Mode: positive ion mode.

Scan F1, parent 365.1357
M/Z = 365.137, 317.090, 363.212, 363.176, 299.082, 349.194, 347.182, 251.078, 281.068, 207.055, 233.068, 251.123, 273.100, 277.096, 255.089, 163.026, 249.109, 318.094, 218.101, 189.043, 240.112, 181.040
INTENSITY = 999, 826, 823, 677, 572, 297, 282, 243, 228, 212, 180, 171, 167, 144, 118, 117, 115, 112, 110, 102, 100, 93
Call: Tentative composition C20H22NaO5+. This ion alone may not settle the call. Elutes at 3.9 min.

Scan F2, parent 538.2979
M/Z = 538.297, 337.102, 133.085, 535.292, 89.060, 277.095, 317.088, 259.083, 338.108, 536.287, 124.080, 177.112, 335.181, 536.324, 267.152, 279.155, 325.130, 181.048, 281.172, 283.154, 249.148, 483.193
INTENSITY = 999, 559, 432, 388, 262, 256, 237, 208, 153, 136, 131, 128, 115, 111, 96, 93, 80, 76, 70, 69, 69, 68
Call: Fragments with one fitting formula: 89.060 C4H9O2+. No confident formula. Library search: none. Elutes at 4.0 min.

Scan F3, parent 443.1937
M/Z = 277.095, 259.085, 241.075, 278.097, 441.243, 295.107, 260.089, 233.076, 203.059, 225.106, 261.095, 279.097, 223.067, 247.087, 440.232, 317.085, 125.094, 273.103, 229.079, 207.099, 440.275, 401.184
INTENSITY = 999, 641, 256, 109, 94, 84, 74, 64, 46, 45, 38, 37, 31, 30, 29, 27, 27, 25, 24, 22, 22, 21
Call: Candidate ion formulas, none certain: C22H27N4O6+ (92% of fragment height). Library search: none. Elutes at 4.0 min.

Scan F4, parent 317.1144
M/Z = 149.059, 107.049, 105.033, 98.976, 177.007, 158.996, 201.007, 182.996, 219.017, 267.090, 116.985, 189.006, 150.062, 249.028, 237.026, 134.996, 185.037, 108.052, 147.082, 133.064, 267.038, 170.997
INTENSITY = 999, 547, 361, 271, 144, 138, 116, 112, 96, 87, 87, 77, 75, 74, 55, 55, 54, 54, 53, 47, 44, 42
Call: Ion C15H22ClO5+, likely [M+H]+ of C15H21ClO5; structure open. Elutes at 4.0 min.
Ranked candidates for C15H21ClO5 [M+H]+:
  2-[2-[2-(2-chloroethoxy)ethoxy]ethoxy]ethyl benzoate, O=C(OCCOCCOCCOCCCl)c1ccccc1 (in silico), p=0.13
  not listed, p=0.87
Assigned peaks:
  185.037 = C9H10ClO2+
  149.059 = C9H9O2+
  147.082 = C10H11O+
  133.064 = C9H9O+
  107.049 = C7H7O+
  105.033 = C7H5O+

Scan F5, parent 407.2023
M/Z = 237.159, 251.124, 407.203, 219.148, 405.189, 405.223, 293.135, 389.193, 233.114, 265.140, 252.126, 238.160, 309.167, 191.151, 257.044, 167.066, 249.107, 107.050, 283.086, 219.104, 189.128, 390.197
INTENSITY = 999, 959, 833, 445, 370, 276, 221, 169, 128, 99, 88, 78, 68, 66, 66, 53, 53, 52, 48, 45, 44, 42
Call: Ion C20H32NaO7+, likely [M+Na]+ of C20H32O7; structure open. Elutes at 4.1 min.

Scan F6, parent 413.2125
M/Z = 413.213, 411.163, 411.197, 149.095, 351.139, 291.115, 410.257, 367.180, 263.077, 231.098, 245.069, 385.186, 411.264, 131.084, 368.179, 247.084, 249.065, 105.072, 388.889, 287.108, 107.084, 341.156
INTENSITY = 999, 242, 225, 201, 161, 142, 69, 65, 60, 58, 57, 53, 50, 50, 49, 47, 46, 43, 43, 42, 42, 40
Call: Tentative composition C19H34NaO8+. This ion alone may not settle the call. Elutes at 4.4 min.

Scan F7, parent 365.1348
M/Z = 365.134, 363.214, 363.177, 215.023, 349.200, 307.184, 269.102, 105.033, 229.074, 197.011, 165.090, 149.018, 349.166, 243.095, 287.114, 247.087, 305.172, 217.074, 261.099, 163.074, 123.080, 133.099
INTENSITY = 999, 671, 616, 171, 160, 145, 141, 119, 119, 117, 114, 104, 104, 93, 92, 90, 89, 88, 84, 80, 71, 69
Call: Tentative composition C20H22NaO5+. This ion alone may not settle the call. Elutes at 4.4 min.

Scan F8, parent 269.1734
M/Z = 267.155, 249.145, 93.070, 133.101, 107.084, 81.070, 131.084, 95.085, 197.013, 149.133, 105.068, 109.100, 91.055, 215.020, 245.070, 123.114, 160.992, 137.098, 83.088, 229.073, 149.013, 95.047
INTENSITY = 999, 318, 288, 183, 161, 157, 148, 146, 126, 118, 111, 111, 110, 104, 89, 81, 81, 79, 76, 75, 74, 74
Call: Tentative composition C15H25O4+. A better scan would help confirm this. Some main peaks are unassigned, so the spectrum may be mixed. Elutes at 4.5 min.

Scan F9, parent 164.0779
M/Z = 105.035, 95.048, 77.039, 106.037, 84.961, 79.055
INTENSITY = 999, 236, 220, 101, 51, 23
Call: The ion is C10H11O2+. The selected precursor is its M+1 isotope peak. Elutes at 4.5 min.

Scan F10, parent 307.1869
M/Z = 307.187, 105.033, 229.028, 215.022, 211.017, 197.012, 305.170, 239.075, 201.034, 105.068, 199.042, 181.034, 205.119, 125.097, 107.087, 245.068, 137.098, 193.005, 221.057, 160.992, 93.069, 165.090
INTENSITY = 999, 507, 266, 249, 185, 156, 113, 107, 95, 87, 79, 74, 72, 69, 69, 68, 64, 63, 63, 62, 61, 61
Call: Fragments with one fitting formula: 137.098 C9H13O+, 107.087 C8H11+. No confident formula. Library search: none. Elutes at 4.6 min.

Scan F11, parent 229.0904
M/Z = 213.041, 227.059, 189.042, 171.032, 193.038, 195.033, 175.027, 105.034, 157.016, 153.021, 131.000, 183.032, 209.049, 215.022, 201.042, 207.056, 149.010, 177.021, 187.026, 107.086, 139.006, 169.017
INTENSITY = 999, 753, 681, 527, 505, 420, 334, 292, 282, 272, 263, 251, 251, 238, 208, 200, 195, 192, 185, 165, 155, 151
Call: Fragments with one fitting formula: 107.086 C8H11+. No confident formula. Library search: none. Elutes at 4.6 min.

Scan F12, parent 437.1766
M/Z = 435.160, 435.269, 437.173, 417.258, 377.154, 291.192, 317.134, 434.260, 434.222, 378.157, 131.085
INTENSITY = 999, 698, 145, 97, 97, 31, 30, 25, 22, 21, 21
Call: Ion C20H30NaO9+, likely [M+Na]+ of C20H30O9; structure open. Elutes at 4.7 min.

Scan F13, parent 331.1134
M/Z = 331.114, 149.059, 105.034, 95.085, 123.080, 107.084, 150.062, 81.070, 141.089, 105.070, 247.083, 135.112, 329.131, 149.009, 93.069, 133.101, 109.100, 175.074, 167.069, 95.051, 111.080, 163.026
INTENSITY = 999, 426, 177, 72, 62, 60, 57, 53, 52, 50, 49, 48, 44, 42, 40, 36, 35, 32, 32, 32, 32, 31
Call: Ion C16H20NaO6+, likely [M+Na]+ of C16H20O6; structure open. A better scan would help confirm this. Elutes at 4.7 min.
Ranked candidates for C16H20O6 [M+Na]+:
  2-[2-(2-prop-2-enoyloxyethoxy)ethoxy]ethyl benzoate, C=CC(=O)OCCOCCOCCOC(=O)c1ccccc1, p=0.07
  CCOC(=O)CC1(C2(c3ccccc3)OCCO2)OCCO1, p=0.06
  not listed, p=0.87
Assigned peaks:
  331.114 = C16H20NaO6+ precursor
  149.009 = C4H5O6+
  141.089 = C6H14NaO2+
  123.080 = C8H11O+
  111.080 = C7H11O+
  105.070 = C8H9+
  105.034 = C7H5O+
  95.051 = C6H7O+
  81.070 = C6H9+

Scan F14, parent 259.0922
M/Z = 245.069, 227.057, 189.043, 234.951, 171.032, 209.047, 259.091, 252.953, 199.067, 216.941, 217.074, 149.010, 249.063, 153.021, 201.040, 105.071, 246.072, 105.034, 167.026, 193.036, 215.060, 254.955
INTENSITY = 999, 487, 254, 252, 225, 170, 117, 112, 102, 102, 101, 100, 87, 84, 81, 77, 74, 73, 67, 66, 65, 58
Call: Reads as metal adduct ion. Elutes at 4.7 min.

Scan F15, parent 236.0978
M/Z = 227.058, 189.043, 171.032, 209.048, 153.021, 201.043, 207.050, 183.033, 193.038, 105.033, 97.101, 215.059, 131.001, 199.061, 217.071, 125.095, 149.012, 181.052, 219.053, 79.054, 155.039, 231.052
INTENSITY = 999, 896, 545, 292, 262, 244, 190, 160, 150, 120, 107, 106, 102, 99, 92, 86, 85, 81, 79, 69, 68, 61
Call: Reads as calcium adduct ion (CaC11H18NO2+). Elutes at 4.8 min.

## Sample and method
Mass spectrometer: impact
Study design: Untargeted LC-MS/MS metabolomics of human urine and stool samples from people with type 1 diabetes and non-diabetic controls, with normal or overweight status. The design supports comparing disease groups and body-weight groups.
Run details: run type: blank; method: C18 RP-UHPLC, positive mode, Bruker Maxis Impact
Dataset: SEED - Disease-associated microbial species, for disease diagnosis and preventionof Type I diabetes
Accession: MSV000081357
